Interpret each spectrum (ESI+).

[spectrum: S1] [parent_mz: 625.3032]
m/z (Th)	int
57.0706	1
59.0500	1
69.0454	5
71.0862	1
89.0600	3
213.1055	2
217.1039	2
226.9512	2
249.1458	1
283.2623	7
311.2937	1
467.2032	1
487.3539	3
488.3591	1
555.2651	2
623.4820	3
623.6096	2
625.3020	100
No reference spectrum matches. No confident formula. By mass alone: 89.0600 C4H9O2+, 71.0862 C5H11+, 69.0454 C3H5N2+, 59.0500 C3H7O+, 57.0706 C4H9+. Possible markers: 89.0600 (polyethylene glycol unit). Eluted at 20.1 min.

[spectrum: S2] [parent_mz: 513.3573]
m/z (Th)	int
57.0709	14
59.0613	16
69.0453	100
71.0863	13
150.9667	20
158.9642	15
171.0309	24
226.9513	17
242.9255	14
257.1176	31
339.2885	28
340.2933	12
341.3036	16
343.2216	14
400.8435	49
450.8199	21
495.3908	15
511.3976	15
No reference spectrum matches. No confident formula. By mass alone: 71.0863 C5H11+, 69.0453 C3H5N2+, 59.0613 C2H7N2+. Eluted at 20.1 min.

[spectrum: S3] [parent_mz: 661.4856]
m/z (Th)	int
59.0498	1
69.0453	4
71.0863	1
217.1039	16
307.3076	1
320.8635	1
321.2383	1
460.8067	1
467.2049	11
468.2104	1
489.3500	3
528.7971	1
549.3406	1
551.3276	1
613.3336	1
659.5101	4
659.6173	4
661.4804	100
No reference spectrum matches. No confident formula. By mass alone: 71.0863 C5H11+, 69.0453 C3H5N2+, 59.0498 C3H7O+. Eluted at 20.1 min.

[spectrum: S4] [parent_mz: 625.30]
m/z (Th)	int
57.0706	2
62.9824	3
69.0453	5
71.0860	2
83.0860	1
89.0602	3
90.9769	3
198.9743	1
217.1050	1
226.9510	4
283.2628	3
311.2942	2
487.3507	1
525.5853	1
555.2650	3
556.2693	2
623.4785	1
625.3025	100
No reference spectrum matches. No confident formula. By mass alone: 89.0602 C4H9O2+, 83.0860 C6H11+, 71.0860 C5H11+, 69.0453 C3H5N2+, 57.0706 C4H9+. Possible markers: 89.0602 (polyethylene glycol unit). Eluted at 20.2 min.

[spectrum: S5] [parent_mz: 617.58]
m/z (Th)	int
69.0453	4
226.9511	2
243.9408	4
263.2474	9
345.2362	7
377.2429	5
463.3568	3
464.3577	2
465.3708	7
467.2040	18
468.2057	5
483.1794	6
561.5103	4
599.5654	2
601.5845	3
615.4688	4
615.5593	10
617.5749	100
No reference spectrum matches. No confident formula. By mass alone: 69.0453 C3H5N2+. Eluted at 20.1 min.

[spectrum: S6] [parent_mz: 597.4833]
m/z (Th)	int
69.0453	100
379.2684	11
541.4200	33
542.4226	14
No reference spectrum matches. No confident formula. By mass alone: 69.0453 C3H5N2+. Eluted at 20.1 min.

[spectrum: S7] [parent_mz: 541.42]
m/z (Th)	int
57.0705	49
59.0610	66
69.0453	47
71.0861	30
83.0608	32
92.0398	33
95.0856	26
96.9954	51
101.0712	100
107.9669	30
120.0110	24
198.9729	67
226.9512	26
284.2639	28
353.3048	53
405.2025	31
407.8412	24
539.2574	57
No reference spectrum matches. No confident formula. By mass alone: 101.0712 C4H9N2O+, 95.0856 C7H11+, 83.0608 C4H7N2+, 71.0861 C5H11+, 69.0453 C3H5N2+, 59.0610 C2H7N2+, 57.0705 C4H9+. Eluted at 20.1 min.

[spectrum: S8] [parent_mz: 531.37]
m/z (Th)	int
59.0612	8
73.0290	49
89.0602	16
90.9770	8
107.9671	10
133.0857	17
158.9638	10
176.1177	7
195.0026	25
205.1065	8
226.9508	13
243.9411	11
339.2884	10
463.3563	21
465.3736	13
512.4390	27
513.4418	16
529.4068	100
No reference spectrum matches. No confident formula. By mass alone: 89.0602 C4H9O2+, 73.0290 C3H5O2+, 59.0612 C2H7N2+. Possible markers: 89.0602 (polyethylene glycol unit). Eluted at 20.2 min.

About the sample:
Organism or sample type: Nostoc punctiforme
Acquired on: Q Exactive
Study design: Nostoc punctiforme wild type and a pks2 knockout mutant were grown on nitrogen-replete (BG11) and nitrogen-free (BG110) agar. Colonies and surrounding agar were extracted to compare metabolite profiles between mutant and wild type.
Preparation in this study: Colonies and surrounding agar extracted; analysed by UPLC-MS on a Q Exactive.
Sample metadata: strain: ATCC 29133 (PCC 73102); genotype: pks2 knockout; extract: colony and surrounding agar
Study: Nostoc punctiforme ATCC 29133
Accession: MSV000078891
